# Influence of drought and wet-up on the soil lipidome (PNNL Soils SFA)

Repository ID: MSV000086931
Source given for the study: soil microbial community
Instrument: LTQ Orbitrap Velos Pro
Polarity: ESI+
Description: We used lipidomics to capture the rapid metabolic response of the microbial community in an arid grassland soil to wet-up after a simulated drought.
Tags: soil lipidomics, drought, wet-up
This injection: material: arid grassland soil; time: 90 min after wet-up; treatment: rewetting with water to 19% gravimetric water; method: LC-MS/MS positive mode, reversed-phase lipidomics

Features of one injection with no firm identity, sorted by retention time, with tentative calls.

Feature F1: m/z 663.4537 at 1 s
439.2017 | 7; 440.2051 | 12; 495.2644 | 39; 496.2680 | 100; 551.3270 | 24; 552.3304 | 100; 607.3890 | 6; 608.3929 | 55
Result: Ion formula C42H64O4P+; adduct and structure open. Some main peaks are unassigned, so the spectrum may be mixed.

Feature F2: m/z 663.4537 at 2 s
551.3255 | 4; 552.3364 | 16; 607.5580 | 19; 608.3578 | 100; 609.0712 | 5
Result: Ion formula C42H64O4P+; adduct and structure open. This scan alone may not settle the call. Some main peaks are unassigned, so the spectrum may be mixed.

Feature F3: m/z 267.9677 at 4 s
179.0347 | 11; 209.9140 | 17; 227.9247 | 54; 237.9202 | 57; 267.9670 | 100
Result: Reads as inorganic or metal-containing ion.

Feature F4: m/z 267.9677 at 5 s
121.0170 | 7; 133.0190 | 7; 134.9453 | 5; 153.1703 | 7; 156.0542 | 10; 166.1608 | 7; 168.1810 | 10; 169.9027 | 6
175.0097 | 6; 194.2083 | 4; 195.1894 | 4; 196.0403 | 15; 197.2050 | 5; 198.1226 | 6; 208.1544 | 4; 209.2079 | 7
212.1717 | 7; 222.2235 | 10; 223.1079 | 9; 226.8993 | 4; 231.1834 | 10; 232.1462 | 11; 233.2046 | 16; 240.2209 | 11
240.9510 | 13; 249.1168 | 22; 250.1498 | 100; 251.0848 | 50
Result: Reads as inorganic or metal-containing ion. This scan alone may not settle the call.

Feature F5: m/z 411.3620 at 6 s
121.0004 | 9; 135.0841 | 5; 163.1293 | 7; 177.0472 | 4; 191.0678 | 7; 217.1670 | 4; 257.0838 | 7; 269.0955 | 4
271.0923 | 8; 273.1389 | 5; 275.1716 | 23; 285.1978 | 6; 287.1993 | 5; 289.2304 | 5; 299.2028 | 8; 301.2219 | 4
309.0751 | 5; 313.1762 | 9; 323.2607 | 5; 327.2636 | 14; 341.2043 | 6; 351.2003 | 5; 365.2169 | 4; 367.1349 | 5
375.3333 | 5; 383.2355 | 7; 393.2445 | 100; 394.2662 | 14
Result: Tentative composition C29H47O+. This scan alone may not settle the call. Some main peaks are unassigned, so the spectrum may be mixed.

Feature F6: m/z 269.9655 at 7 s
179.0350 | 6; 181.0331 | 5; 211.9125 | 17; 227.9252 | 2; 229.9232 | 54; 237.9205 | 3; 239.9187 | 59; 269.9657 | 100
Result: Reads as inorganic or metal-containing ion.

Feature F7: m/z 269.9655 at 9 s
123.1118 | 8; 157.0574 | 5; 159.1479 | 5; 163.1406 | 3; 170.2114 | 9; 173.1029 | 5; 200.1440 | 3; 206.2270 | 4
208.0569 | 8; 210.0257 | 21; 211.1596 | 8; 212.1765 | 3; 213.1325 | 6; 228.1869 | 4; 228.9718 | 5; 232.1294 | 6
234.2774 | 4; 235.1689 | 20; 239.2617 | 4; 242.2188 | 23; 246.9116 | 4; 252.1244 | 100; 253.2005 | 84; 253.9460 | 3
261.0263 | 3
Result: Reads as inorganic or metal-containing ion. This scan alone may not settle the call.

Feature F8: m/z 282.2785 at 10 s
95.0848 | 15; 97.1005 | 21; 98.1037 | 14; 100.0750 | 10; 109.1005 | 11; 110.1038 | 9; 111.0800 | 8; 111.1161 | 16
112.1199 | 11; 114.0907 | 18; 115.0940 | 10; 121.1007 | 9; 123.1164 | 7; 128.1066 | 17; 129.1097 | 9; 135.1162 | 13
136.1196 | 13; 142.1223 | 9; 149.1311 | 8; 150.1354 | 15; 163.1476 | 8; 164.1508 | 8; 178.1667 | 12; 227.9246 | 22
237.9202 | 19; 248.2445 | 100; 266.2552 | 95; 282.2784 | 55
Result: Ion formula C18H36NO+; adduct and structure open. Some main peaks are unassigned, so the spectrum may be mixed.

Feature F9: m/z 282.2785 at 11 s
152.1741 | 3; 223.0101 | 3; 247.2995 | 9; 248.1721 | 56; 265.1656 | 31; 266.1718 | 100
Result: Tentative composition C18H36NO+. This scan alone may not settle the call. Some main peaks are unassigned, so the spectrum may be mixed.

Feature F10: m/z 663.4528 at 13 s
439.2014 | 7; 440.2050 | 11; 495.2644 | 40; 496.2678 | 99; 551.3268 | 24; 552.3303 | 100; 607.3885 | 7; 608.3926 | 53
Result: Ion formula C42H64O4P+; adduct and structure open. Some main peaks are unassigned, so the spectrum may be mixed.

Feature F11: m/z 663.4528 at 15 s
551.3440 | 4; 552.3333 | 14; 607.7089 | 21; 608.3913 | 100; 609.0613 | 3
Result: Ion formula C42H64O4P+; adduct and structure open. This scan alone may not settle the call. Some main peaks are unassigned, so the spectrum may be mixed.

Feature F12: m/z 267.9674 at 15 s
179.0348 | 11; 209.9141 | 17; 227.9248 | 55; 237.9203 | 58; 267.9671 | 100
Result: Reads as inorganic or metal-containing ion.

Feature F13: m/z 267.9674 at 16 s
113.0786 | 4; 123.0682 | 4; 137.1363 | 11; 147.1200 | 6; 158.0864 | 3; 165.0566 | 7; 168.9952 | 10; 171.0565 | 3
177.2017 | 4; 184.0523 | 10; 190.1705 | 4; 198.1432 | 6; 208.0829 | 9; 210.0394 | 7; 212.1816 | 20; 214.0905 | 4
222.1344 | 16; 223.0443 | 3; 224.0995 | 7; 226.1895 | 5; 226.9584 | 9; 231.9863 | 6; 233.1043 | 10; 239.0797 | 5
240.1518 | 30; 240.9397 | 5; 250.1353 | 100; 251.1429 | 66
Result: Reads as inorganic or metal-containing ion. This scan alone may not settle the call.

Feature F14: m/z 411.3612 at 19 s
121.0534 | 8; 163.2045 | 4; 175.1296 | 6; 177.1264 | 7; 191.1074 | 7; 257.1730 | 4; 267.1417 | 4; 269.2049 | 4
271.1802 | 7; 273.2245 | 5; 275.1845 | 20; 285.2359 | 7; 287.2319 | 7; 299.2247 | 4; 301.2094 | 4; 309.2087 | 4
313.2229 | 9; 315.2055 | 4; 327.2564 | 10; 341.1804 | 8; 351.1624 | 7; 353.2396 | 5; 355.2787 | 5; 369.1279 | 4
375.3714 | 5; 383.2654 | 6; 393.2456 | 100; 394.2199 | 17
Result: Tentative composition C29H47O+. This scan alone may not settle the call. Some main peaks are unassigned, so the spectrum may be mixed.

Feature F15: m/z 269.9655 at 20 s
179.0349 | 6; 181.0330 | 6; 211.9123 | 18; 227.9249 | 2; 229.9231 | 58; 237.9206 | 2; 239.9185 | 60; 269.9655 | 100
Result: Reads as inorganic or metal-containing ion.

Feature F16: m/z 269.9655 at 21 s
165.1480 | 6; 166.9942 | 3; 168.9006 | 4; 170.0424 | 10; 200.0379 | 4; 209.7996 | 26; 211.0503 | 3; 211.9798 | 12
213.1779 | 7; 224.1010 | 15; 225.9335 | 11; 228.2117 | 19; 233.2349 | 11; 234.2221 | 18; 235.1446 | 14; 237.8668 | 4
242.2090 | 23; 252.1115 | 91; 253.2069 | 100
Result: Reads as inorganic or metal-containing ion. This scan alone may not settle the call.

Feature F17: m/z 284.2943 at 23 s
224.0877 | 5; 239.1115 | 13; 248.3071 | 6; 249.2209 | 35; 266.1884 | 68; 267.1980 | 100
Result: Tentative composition C18H38NO+. Some main peaks are unassigned, so the spectrum may be mixed.

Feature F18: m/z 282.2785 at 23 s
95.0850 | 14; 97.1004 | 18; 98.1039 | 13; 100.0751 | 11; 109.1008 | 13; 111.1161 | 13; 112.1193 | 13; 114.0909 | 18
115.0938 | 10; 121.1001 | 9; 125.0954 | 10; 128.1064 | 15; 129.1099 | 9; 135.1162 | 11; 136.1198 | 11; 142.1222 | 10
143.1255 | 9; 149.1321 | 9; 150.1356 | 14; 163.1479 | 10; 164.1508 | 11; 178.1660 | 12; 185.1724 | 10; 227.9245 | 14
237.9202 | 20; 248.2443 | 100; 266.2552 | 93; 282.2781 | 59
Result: Ion formula C18H36NO+; adduct and structure open. Some main peaks are unassigned, so the spectrum may be mixed.

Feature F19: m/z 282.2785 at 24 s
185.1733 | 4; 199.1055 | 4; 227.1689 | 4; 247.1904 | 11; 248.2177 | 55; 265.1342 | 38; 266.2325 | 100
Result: Tentative composition C18H36NO+. Some main peaks are unassigned, so the spectrum may be mixed.
